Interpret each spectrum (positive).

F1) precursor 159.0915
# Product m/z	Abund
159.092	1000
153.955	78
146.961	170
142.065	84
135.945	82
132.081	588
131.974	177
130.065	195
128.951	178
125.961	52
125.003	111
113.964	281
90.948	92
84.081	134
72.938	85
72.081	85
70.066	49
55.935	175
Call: Composition C10H11N2+; not identified further. tR 0.8 min.

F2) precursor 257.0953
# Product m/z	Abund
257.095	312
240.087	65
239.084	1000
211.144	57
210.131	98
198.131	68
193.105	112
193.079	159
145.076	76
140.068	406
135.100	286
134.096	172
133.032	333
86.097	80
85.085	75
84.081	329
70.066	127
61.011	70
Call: Precursor loses H2O to 239.084, CH2O2 + H2O to 193.079. Fragments with one fitting formula: 134.096 C9H12N+, 86.097 C5H12N+, 84.081 C5H10N+, 70.066 C4H8N+. Possible markers: 84.081 (lysine or pipecolate immonium). tR 0.9 min.

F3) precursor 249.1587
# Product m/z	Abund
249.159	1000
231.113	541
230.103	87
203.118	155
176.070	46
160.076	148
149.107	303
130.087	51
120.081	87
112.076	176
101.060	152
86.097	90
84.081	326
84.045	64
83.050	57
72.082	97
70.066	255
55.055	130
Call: Precursor loses C2H6O to 203.118. Fragments with one fitting formula: 149.107 C9H13N2+, 130.087 C6H12NO2+, 120.081 C8H10N+, 112.076 C6H10NO+, 101.060 C5H9O2+, 86.097 C5H12N+, 84.081 C5H10N+, 84.045 C4H6NO+, 83.050 C5H7O+, 72.082 C4H10N+, 70.066 C4H8N+, 55.055 C4H7+. Possible markers: 120.081 (phenylalanine immonium), 86.097 (leucine or isoleucine immonium), 84.081 (lysine or pipecolate immonium). tR 0.9 min.

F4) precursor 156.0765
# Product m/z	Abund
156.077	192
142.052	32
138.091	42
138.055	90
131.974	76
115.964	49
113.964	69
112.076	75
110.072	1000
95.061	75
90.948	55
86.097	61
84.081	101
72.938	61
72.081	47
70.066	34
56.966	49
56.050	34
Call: [M+H]+ of C6H9N3O2, probably histidine, NC(Cc1c[nH]cn1)C(=O)O. tR 0.9 min.
Peaks: m/z 72.081 C4H10N+ (loss of C2N2O2); m/z 84.081 C5H10N+ (loss of CN2O2); m/z 95.061 C5H7N2+ (loss of CH3NO2); m/z 110.072 C5H8N3+ histidine immonium; m/z 156.077 C6H10N3O2+ precursor
Ranked candidates for C6H9N3O2 [M+H]+: histidine, NC(Cc1c[nH]cn1)C(=O)O (0.88); none of these (0.12)

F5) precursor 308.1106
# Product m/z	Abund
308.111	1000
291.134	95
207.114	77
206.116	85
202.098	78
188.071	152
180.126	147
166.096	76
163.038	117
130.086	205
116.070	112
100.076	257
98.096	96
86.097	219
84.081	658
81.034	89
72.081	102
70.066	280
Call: Tentative composition C13H19NNaO6+. Another ion of the same compound would help confirm this. tR 0.9 min.
Peaks: m/z 70.066 C4H8N+; m/z 72.081 C4H10N+; m/z 81.034 C5H5O+; m/z 84.081 C5H10N+; m/z 86.097 C5H12N+; m/z 98.096 C6H12N+; m/z 100.076 C5H10NO+; m/z 116.070 C5H10NO2+; m/z 130.086 C6H12NO2+; m/z 163.038 C9H7O3+; m/z 188.071 C11H10NO2+; m/z 202.098 C11H15NaO2+•; m/z 206.116 C10H17NNaO2+; m/z 308.111 C13H19NNaO6+ precursor

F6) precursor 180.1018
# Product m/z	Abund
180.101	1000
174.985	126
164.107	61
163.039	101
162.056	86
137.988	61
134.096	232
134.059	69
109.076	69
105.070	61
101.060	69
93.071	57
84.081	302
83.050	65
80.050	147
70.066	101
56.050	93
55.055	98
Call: C10H14NO2+; most likely C10H13NO2 as [M+H]+. No structure assigned. tR 0.9 min.
Peaks: m/z 55.055 C4H7+; m/z 56.050 C3H6N+; m/z 70.066 C4H8N+; m/z 80.050 C5H6N+; m/z 83.050 C5H7O+ (loss of C5H7NO); m/z 84.081 C5H10N+ (loss of C5H4O2); m/z 101.060 C5H9O2+ (loss of C5H5N); m/z 105.070 C8H9+ (loss of C2H5NO2); m/z 134.059 C8H8NO+ (loss of C2H6O); m/z 134.096 C9H12N+ (loss of CH2O2); m/z 180.101 C10H14NO2+ precursor

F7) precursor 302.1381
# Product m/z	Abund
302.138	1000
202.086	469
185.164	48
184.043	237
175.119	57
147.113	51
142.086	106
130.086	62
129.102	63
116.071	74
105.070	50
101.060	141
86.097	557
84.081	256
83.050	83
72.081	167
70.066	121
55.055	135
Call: Tentative composition C17H20NO4+. The call may need more than this one scan. tR 0.9 min.
Peaks: m/z 55.055 C4H7+; m/z 70.066 C4H8N+; m/z 72.081 C4H10N+; m/z 83.050 C5H7O+; m/z 84.081 C5H10N+; m/z 86.097 C5H12N+; m/z 101.060 C5H9O2+; m/z 105.070 C8H9+; m/z 116.071 C5H10NO2+; m/z 130.086 C6H12NO2+; m/z 142.086 C7H12NO2+; m/z 202.086 C12H12NO2+; m/z 302.138 C17H20NO4+ precursor

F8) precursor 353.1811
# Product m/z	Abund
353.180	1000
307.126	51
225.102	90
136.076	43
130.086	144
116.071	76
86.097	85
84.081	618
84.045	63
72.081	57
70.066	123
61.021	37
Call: Ranked ion formulas (unconfirmed): C16H25N4O5+ (88% of fragment height). Fragments with one fitting formula: 136.076 C8H10NO+, 130.086 C6H12NO2+, 116.071 C5H10NO2+, 86.097 C5H12N+, 84.081 C5H10N+, 84.045 C4H6NO+, 72.081 C4H10N+, 70.066 C4H8N+. Possible markers: 84.081 (lysine or pipecolate immonium), 70.066 (proline immonium). tR 0.9 min.

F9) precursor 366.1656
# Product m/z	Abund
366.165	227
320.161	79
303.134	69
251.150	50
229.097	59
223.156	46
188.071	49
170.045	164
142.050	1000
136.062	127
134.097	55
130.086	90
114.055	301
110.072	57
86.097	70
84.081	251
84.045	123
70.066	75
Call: Tentative composition C17H24N3O6+. This scan alone may not settle the call. tR 0.9 min.
Peaks: m/z 70.066 C4H8N+; m/z 84.045 C4H6NO+; m/z 84.081 C5H10N+; m/z 86.097 C5H12N+; m/z 110.072 C5H8N3+; m/z 114.055 C5H8NO2+; m/z 130.086 C6H12NO2+; m/z 134.097 C9H12N+; m/z 142.050 C6H8NO3+; m/z 170.045 C7H8NO4+; m/z 188.071 C11H10NO2+; m/z 229.097 C13H13N2O2+; m/z 303.134 C16H19N2O4+ (loss of CH5NO2); m/z 320.161 C16H22N3O4+ (loss of CH2O2); m/z 366.165 C17H24N3O6+ precursor

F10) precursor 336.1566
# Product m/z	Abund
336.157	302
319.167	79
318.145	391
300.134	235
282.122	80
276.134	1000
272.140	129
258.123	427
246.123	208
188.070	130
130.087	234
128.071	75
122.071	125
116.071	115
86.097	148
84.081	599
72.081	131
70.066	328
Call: Fragments with one fitting formula: 130.087 C6H12NO2+, 128.071 C6H10NO2+, 122.071 C6H8N3+, 116.071 C5H10NO2+, 86.097 C5H12N+, 84.081 C5H10N+, 72.081 C4H10N+, 70.066 C4H8N+. Possible markers: 84.081 (lysine or pipecolate immonium), 70.066 (proline immonium). tR 0.9 min.

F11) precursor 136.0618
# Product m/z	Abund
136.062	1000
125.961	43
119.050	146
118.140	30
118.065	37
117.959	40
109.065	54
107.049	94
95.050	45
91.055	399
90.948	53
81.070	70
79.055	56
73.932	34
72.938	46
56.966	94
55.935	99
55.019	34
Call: Composition C5H6N5+; not identified further. This scan alone may not settle the call. tR 0.9 min.

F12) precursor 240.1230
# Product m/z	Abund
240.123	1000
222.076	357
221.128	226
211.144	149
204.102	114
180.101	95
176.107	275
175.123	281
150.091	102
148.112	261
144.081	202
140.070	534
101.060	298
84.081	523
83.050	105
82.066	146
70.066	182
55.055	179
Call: C12H18NO4+; most likely C12H17NO4 as [M+H]+. No structure assigned. tR 1.0 min.
Peaks: m/z 55.055 C4H7+; m/z 70.066 C4H8N+; m/z 82.066 C5H8N+; m/z 83.050 C5H7O+; m/z 84.081 C5H10N+; m/z 101.060 C5H9O2+; m/z 140.070 C7H10NO2+; m/z 144.081 C10H10N+ (loss of C2H8O4); m/z 148.112 C10H14N+ (loss of C2H4O4); m/z 150.091 C9H12NO+ (loss of C3H6O3); m/z 176.107 C11H14NO+ (loss of CH2O2 + H2O); m/z 180.101 C10H14NO2+ (loss of C2H4O2); m/z 204.102 C12H14NO2+ (loss of 2 H2O); m/z 240.123 C12H18NO4+ precursor

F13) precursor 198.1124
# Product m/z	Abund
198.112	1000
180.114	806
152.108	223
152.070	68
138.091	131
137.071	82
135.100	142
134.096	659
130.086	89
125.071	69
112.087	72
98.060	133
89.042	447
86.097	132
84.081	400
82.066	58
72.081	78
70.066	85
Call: Tentative composition C10H16NO3+. tR 1.0 min.
Peaks: m/z 70.066 C4H8N+; m/z 72.081 C4H10N+; m/z 82.066 C5H8N+; m/z 84.081 C5H10N+; m/z 86.097 C5H12N+; m/z 98.060 C5H8NO+; m/z 130.086 C6H12NO2+ (loss of C4H4O); m/z 134.096 C9H12N+ (loss of CH2O2 + H2O); m/z 138.091 C8H12NO+ (loss of C2H4O2); m/z 152.070 C8H10NO2+ (loss of C2H6O); m/z 152.108 C9H14NO+ (loss of CH2O2); m/z 198.112 C10H16NO3+ precursor

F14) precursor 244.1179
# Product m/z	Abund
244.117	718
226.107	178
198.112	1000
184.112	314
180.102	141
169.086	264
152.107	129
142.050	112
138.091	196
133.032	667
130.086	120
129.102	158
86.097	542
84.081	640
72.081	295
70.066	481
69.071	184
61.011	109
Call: Tentative composition C11H18NO5+. This scan alone may not settle the call. tR 1.0 min.
Peaks: m/z 69.071 C5H9+; m/z 70.066 C4H8N+; m/z 72.081 C4H10N+; m/z 84.081 C5H10N+; m/z 86.097 C5H12N+; m/z 130.086 C6H12NO2+; m/z 138.091 C8H12NO+; m/z 142.050 C6H8NO3+; m/z 152.107 C9H14NO+ (loss of C2H4O4); m/z 169.086 C9H13O3+ (loss of C2H5NO2); m/z 180.102 C10H14NO2+ (loss of CH2O2 + H2O); m/z 198.112 C10H16NO3+ (loss of CH2O2); m/z 226.107 C11H16NO4+ (loss of H2O); m/z 244.117 C11H18NO5+ precursor

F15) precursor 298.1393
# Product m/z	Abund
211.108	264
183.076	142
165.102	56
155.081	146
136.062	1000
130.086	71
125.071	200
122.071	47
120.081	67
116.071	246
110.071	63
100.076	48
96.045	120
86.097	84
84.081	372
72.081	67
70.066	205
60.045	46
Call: Tentative composition C13H20N3O5+. Another ion of the same compound would help confirm this. tR 1.0 min.
Peaks: m/z 60.045 C2H6NO+; m/z 70.066 C4H8N+; m/z 72.081 C4H10N+; m/z 84.081 C5H10N+; m/z 86.097 C5H12N+; m/z 96.045 C5H6NO+; m/z 100.076 C5H10NO+; m/z 110.071 C5H8N3+; m/z 116.071 C5H10NO2+; m/z 120.081 C8H10N+; m/z 122.071 C6H8N3+; m/z 125.071 C6H9N2O+; m/z 130.086 C6H12NO2+; m/z 155.081 C7H11N2O2+; m/z 165.102 C9H13N2O+; m/z 183.076 C8H11N2O3+; m/z 211.108 C10H15N2O3+ (loss of C3H5NO2)

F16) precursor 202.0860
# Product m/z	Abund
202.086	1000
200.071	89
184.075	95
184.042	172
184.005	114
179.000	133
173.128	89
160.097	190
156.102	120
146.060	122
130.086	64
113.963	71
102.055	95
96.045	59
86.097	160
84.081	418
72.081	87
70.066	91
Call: Composition C12H12NO2+; not identified further. This scan alone may not settle the call. tR 1.0 min.

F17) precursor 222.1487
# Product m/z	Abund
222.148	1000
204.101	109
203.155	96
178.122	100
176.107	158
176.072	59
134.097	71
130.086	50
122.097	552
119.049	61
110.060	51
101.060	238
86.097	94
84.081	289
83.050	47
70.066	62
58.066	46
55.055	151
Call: Tentative composition C13H20NO2+. tR 1.0 min.
Peaks: m/z 55.055 C4H7+; m/z 58.066 C3H8N+; m/z 70.066 C4H8N+; m/z 83.050 C5H7O+; m/z 84.081 C5H10N+; m/z 86.097 C5H12N+; m/z 101.060 C5H9O2+; m/z 110.060 C6H8NO+; m/z 119.049 C8H7O+; m/z 122.097 C8H12N+; m/z 130.086 C6H12NO2+ (loss of C7H8); m/z 134.097 C9H12N+ (loss of C4H8O2); m/z 176.107 C11H14NO+ (loss of C2H6O); m/z 178.122 C11H16NO+ (loss of C2H4O); m/z 222.148 C13H20NO2+ precursor

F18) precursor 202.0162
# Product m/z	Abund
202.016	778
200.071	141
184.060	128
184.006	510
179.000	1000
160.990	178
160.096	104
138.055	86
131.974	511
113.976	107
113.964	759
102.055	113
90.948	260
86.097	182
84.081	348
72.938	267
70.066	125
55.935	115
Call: Likely iron adduct ion: FeC6H12NO3+. tR 1.1 min.

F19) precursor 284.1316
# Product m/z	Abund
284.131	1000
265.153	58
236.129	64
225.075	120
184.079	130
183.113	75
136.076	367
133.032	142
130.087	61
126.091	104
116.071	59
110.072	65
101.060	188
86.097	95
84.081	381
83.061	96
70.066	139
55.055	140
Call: Ranked ion formulas (unconfirmed): C14H22NO3S+ (72% of fragment height). If right, neutral C14H21NO3S, [M+H]+. Under C14H22NO3S+: main product ions: 236.129 C13H18NO3+, 184.079 C9H14NOS+, 136.076 C8H10NO+, 133.032 C5H9O2S+, 130.087 C6H12NO2+, 126.091 C7H12NO+, 116.071 C5H10NO2+, 101.060 C5H9O2+, 86.097 C5H12N+, 84.081 C5H10N+, 70.066 C4H8N+, 55.055 C4H7+. Precursor loses CH4S to 236.129. tR 1.1 min.

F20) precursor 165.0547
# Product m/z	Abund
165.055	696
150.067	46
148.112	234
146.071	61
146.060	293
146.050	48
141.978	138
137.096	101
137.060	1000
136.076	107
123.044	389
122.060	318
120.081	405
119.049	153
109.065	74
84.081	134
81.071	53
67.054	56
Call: Precursor loses CO to 137.060, C2H2O to 123.044, CH2O2 to 119.049. Fragments with one fitting formula: 123.044 C7H7O2+, 109.065 C7H9O+, 81.071 C6H9+, 67.054 C5H7+. tR 1.1 min.

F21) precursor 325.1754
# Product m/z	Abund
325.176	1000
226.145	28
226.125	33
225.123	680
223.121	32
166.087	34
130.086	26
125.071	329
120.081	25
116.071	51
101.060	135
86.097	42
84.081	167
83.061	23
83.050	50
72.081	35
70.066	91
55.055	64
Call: Tentative composition C16H25N2O5+. The call may need more than this one scan. tR 1.1 min.
Peaks: m/z 55.055 C4H7+; m/z 70.066 C4H8N+; m/z 72.081 C4H10N+; m/z 83.050 C5H7O+; m/z 84.081 C5H10N+; m/z 86.097 C5H12N+; m/z 101.060 C5H9O2+; m/z 116.071 C5H10NO2+; m/z 125.071 C6H9N2O+; m/z 166.087 C9H12NO2+; m/z 225.123 C11H17N2O3+; m/z 325.176 C16H25N2O5+ precursor

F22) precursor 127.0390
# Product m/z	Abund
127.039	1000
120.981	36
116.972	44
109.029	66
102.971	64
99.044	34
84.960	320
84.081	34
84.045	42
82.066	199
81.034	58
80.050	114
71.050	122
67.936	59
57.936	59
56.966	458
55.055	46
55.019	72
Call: Composition C6H7O3+; not identified further. This scan alone may not settle the call. tR 1.1 min.

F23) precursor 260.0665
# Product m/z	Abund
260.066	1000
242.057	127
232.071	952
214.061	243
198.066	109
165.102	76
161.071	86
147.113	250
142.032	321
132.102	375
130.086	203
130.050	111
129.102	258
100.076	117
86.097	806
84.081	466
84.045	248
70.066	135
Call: Precursor loses H2O to 242.057, CO to 232.071, CH2O2 to 214.061. Fragments with one fitting formula: 132.102 C6H14NO2+, 130.050 C5H8NO3+, 100.076 C5H10NO+, 84.045 C4H6NO+, 70.066 C4H8N+. Possible markers: 84.045 (glutamate or glutamine fragment). tR 1.1 min.

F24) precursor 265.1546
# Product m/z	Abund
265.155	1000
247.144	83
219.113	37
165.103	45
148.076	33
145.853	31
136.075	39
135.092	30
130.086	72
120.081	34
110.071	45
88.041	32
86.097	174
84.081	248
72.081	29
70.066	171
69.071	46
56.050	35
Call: Tentative composition C14H21N2O3+. This scan alone may not settle the call. tR 1.1 min.
Peaks: m/z 56.050 C3H6N+; m/z 69.071 C5H9+; m/z 70.066 C4H8N+; m/z 72.081 C4H10N+; m/z 84.081 C5H10N+; m/z 86.097 C5H12N+; m/z 120.081 C8H10N+; m/z 130.086 C6H12NO2+; m/z 135.092 C8H11N2+; m/z 136.075 C8H10NO+; m/z 148.076 C9H10NO+; m/z 165.103 C9H13N2O+; m/z 219.113 C12H15N2O2+ (loss of C2H6O); m/z 247.144 C14H19N2O2+ (loss of H2O); m/z 265.155 C14H21N2O3+ precursor

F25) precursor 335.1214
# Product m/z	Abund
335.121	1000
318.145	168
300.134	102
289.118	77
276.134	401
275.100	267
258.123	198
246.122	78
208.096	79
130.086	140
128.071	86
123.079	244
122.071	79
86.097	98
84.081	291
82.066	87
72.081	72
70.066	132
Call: Tentative composition C14H20N2NaO6+. Another ion of the same compound would help confirm this. tR 1.1 min.
Peaks: m/z 70.066 C4H8N+; m/z 72.081 C4H10N+; m/z 82.066 C5H8N+; m/z 84.081 C5H10N+; m/z 86.097 C5H12N+; m/z 123.079 C6H12NaO+; m/z 128.071 C6H10NO2+; m/z 130.086 C6H12NO2+; m/z 275.100 C12H16N2NaO4+ (loss of C2H4O2); m/z 335.121 C14H20N2NaO6+ precursor

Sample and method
Organism or sample type: Rattus norvegicus
MS platform: Q Exactive
Preparation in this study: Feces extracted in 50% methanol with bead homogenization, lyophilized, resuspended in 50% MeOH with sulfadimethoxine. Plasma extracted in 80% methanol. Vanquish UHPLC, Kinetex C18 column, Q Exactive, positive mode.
Treatment: control diet
Extract: methanol-water methanol-water (1:1)
Material: feces
Time: time point 1
Latitude and longitude as deposited: 42.06 N, 87.67 W
Method: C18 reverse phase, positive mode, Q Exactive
Strain: Sprague Dawley
Dataset: ONR Primary - Stool and Plasma
MassIVE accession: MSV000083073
